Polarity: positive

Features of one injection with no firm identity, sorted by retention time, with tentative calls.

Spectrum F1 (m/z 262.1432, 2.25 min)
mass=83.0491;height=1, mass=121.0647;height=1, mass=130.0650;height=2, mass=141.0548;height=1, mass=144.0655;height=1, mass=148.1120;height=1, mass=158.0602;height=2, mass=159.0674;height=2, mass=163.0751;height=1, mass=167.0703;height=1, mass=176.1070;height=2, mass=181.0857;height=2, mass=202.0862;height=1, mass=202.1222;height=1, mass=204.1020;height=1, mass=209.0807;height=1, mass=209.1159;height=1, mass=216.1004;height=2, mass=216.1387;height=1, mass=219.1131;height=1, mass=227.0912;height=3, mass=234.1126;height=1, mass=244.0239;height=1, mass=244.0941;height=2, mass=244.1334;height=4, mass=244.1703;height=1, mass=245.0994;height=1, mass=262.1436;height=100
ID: Low-mass fragments fit 167.0703 C9H11O3+, 148.1120 C10H14N+, 144.0655 C6H10NO3+, 141.0548 C7H9O3+, 130.0650 C9H8N+, 121.0647 C8H9O+, 83.0491 C5H7O+. Formula: undetermined. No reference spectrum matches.

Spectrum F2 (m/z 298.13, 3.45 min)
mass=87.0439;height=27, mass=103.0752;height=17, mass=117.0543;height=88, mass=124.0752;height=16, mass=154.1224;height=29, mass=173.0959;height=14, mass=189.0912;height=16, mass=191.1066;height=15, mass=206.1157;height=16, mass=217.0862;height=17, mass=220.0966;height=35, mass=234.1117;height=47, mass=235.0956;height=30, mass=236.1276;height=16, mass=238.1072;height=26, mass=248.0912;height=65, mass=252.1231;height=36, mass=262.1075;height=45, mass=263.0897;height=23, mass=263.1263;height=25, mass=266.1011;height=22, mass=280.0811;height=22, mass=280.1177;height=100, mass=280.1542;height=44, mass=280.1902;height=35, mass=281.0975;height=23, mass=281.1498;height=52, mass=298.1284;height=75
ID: Low-mass fragments fit 154.1224 C9H16NO+, 124.0752 C7H10NO+, 117.0543 C5H9O3+, 103.0752 C5H11O2+, 87.0439 C4H7O2+. Formula: undetermined. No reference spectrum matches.

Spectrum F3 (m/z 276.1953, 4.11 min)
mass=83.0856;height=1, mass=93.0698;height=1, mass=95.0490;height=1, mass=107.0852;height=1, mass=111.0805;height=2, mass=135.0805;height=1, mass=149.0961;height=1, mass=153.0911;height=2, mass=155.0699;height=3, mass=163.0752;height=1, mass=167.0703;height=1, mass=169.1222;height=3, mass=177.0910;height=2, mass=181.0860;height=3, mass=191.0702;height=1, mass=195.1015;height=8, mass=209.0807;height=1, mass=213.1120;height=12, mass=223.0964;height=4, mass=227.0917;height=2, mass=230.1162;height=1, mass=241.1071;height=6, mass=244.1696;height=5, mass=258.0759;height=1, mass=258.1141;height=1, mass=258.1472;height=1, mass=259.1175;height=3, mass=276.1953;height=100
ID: Low-mass fragments fit 169.1222 C10H17O2+, 153.0911 C9H13O2+, 149.0961 C10H13O+, 135.0805 C9H11O+, 111.0805 C7H11O+, 107.0852 C8H11+, 95.0490 C6H7O+, 93.0698 C7H9+, 83.0856 C6H11+. Formula: undetermined. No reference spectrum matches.

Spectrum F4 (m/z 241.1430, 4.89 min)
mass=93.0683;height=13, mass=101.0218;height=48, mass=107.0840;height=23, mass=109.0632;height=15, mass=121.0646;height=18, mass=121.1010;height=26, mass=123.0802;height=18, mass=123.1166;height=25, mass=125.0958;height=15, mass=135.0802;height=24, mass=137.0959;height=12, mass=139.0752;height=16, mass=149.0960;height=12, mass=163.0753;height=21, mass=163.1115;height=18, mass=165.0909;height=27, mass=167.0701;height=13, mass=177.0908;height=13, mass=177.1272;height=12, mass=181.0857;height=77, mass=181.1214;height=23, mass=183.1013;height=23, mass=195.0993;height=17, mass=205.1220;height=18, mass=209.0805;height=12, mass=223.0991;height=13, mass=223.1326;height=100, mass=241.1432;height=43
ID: Low-mass fragments fit 165.0909 C10H13O2+, 163.1115 C11H15O+, 149.0960 C10H13O+, 139.0752 C8H11O2+, 137.0959 C9H13O+, 135.0802 C9H11O+, 125.0958 C8H13O+, 123.1166 C9H15+, 123.0802 C8H11O+, 121.1010 C9H13+, 121.0646 C8H9O+. Formula: undetermined. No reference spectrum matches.

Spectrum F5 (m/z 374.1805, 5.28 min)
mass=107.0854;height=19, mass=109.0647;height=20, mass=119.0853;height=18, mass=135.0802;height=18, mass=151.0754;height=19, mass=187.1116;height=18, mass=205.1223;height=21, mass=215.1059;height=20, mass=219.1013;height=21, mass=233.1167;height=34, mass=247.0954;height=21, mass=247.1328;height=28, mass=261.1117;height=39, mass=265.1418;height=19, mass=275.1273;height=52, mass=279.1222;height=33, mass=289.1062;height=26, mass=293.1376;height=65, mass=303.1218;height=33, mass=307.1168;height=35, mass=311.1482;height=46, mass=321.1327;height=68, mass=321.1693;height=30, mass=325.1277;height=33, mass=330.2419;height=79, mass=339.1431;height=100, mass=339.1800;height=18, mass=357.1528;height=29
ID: Low-mass fragments fit 151.0754 C9H11O2+, 135.0802 C9H11O+, 119.0853 C9H11+, 109.0647 C7H9O+, 107.0854 C8H11+. Formula: undetermined. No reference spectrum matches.

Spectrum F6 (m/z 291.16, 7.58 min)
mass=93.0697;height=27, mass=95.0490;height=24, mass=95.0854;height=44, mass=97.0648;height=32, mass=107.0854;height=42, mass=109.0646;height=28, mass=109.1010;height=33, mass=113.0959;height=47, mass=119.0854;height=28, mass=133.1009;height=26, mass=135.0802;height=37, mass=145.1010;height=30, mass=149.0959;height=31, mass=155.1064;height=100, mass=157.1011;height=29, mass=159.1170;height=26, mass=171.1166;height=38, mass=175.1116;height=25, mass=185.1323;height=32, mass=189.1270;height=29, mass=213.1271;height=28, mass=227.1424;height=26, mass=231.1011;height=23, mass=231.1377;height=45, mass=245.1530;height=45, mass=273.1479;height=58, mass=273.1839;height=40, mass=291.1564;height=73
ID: Low-mass fragments fit 171.1166 C13H15+, 159.1170 C12H15+, 157.1011 C12H13+, 155.1064 C9H15O2+, 149.0959 C10H13O+, 135.0802 C9H11O+, 119.0854 C9H11+, 113.0959 C7H13O+, 109.1010 C8H13+, 109.0646 C7H9O+, 107.0854 C8H11+, 97.0648 C6H9O+, 95.0854 C7H11+, 95.0490 C6H7O+, 93.0697 C7H9+. Formula: undetermined. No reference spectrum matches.

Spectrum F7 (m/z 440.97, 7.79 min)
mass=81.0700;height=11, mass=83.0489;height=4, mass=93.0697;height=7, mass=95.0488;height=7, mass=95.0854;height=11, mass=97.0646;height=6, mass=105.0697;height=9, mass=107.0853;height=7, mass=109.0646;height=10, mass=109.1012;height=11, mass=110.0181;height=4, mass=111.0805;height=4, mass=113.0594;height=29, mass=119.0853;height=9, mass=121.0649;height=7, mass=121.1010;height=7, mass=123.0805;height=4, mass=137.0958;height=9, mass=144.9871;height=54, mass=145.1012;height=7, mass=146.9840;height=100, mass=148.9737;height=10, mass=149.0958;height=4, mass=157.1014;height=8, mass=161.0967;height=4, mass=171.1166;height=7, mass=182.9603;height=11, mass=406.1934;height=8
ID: Low-mass fragments fit 171.1166 C13H15+, 157.1014 C12H13+, 137.0958 C9H13O+, 121.1010 C9H13+, 121.0649 C8H9O+, 119.0853 C9H11+, 113.0594 C6H9O2+, 109.1012 C8H13+, 109.0646 C7H9O+, 107.0853 C8H11+, 105.0697 C8H9+, 97.0646 C6H9O+, 95.0854 C7H11+, 95.0488 C6H7O+, 93.0697 C7H9+, 81.0700 C6H9+. Formula: undetermined. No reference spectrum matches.

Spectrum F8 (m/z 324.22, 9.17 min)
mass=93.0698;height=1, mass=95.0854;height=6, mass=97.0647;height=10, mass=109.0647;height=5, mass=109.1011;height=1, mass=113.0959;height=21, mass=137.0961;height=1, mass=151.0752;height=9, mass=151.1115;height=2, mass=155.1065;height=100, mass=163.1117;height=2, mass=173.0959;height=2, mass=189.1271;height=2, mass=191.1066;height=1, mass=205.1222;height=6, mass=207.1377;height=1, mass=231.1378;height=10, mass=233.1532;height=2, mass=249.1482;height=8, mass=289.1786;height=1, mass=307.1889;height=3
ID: Low-mass fragments fit 113.0959 C7H13O+, 109.0647 C7H9O+, 97.0647 C6H9O+, 95.0854 C7H11+. Formula: undetermined. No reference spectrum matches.

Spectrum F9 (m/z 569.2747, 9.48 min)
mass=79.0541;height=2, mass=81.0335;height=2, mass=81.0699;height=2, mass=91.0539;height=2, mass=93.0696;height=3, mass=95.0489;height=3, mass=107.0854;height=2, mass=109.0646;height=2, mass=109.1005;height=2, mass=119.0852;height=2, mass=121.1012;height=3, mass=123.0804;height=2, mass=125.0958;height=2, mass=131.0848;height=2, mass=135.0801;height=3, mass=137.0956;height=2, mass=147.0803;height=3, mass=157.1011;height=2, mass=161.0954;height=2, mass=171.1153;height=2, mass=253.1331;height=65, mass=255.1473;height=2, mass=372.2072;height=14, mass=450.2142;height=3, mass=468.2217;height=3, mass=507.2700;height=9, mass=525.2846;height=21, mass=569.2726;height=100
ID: Low-mass fragments fit 95.0489 C6H7O+, 93.0696 C7H9+. Formula: undetermined. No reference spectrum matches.

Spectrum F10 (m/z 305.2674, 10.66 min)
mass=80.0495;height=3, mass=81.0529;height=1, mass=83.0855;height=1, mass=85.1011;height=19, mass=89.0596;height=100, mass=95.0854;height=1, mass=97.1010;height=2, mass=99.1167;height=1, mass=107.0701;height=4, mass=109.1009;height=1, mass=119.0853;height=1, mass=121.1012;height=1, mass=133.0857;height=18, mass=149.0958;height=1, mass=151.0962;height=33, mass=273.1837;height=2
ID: Low-mass fragments fit 151.0962 C6H15O4+, 89.0596 C4H9O2+, 85.1011 C6H13+. Formula: undetermined. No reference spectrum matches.

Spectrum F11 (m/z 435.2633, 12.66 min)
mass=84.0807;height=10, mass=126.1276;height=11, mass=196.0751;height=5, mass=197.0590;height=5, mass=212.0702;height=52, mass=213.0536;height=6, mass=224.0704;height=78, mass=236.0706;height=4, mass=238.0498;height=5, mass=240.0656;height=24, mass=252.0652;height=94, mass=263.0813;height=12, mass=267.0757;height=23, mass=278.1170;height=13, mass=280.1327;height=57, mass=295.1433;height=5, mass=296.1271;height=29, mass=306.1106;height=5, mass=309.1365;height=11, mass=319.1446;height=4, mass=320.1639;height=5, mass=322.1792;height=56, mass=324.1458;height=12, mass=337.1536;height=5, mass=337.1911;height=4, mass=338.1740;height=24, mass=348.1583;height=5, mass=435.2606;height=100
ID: Low-mass fragments fit 126.1276 C8H16N+, 84.0807 C5H10N+. Formula: undetermined. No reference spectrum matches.

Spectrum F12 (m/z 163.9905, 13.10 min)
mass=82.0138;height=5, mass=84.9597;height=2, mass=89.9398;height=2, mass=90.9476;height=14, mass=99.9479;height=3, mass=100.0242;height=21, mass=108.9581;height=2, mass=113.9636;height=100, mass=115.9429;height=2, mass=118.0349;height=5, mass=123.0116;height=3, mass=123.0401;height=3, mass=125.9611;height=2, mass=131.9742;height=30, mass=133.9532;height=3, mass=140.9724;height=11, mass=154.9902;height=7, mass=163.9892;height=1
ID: Likely inorganic or metal-containing ion.
